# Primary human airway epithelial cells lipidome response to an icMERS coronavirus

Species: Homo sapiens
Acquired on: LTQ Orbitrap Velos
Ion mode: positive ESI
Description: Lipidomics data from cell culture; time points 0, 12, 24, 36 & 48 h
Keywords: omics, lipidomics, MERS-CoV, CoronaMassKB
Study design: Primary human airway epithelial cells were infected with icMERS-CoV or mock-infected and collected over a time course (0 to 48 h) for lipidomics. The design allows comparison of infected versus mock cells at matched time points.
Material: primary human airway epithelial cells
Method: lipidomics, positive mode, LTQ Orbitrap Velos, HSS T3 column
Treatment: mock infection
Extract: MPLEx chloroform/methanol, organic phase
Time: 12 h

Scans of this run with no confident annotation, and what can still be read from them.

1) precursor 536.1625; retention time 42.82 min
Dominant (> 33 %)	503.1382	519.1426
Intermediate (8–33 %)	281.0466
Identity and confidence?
Reads as siloxane background ion. A better scan would help confirm this.

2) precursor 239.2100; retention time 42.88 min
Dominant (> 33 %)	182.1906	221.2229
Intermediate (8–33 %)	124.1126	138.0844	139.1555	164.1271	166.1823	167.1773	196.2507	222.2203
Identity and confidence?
The ion is C14H27N2O+. A better scan would help confirm this. Some main peaks are unassigned, so the spectrum may be mixed.

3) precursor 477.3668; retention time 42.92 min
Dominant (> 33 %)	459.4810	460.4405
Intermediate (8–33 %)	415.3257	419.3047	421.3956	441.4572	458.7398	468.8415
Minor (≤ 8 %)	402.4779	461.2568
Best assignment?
Tentative composition C28H49N2O4+. A better scan would help confirm this. Some main peaks are unassigned, so the spectrum may be mixed.

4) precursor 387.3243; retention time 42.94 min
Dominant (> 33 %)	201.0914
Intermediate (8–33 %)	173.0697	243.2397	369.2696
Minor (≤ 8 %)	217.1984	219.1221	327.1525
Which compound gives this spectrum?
Formula candidates: C26H43O2+ 0.36. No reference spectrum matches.

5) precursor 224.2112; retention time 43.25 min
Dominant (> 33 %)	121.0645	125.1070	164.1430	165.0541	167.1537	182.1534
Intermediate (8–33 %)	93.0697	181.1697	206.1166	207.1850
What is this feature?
Tentative composition C13H26N3+. This spectrum alone may not be enough to confirm it.
Peak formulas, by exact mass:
  93.0697 C7H9+ loss of C6H17N3
  125.1070 C7H13N2+ loss of C6H13N
  164.1430 C11H18N+ loss of C2H8N2
  167.1537 C10H19N2+ loss of C3H7N
  181.1697 C11H21N2+ loss of C2H5N
  207.1850 C13H23N2+ loss of NH3

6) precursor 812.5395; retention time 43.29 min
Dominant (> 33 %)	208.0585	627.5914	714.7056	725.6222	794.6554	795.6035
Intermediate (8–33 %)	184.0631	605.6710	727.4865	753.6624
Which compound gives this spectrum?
Tentative composition C44H79NO10P+. Some main peaks are unassigned, so the spectrum may be mixed.

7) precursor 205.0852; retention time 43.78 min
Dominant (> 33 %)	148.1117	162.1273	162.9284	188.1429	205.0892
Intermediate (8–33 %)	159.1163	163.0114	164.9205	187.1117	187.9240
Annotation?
Tentative composition C12H13O3+. This spectrum alone may not be enough to confirm it.

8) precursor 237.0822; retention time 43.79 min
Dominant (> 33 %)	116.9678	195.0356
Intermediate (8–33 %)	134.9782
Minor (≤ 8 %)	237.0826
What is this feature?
Probably not a sample metabolite as such: calcium adduct ion, CaC8H21O3S+.

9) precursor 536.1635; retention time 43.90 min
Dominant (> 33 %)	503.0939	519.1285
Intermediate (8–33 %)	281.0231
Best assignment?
Reads as siloxane background ion. A better scan would help confirm this.

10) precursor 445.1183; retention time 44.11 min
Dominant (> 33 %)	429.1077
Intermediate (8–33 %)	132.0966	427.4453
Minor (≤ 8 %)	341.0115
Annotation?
Reads as siloxane background ion. A better scan would help confirm this.

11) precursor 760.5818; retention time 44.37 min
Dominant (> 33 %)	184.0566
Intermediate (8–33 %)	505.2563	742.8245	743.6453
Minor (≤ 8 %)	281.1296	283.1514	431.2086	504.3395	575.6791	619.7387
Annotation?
Tentative composition C42H83NO8P+.

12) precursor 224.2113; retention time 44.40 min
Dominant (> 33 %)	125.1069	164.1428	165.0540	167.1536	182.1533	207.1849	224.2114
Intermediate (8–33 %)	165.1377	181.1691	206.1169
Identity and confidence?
Tentative composition C13H26N3+. This spectrum alone may not be enough to confirm it.
Peak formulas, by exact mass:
  125.1069 C7H13N2+ loss of C6H13N
  164.1428 C11H18N+ loss of C2H8N2
  165.1377 C10H17N2+ loss of C3H9N
  167.1536 C10H19N2+ loss of C3H7N
  181.1691 C11H21N2+ loss of C2H5N
  207.1849 C13H23N2+ loss of NH3
  224.2114 C13H26N3+ (precursor)

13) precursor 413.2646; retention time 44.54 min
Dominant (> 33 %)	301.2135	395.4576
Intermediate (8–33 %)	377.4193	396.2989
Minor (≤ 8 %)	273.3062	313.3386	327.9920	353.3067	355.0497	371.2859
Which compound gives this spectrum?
The ion is C24H38NaO4+. A better scan would help confirm this.

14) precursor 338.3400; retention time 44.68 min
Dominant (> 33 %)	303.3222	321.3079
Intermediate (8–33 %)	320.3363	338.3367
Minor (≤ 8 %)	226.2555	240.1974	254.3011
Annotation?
The ion is C22H44NO+. A better scan would help confirm this. Some main peaks are unassigned, so the spectrum may be mixed.

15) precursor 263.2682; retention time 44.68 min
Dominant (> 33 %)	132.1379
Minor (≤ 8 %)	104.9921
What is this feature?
Tentative composition C14H35N2O2+.
Peak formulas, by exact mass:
  132.1379 C7H18NO+ loss of C7H17NO
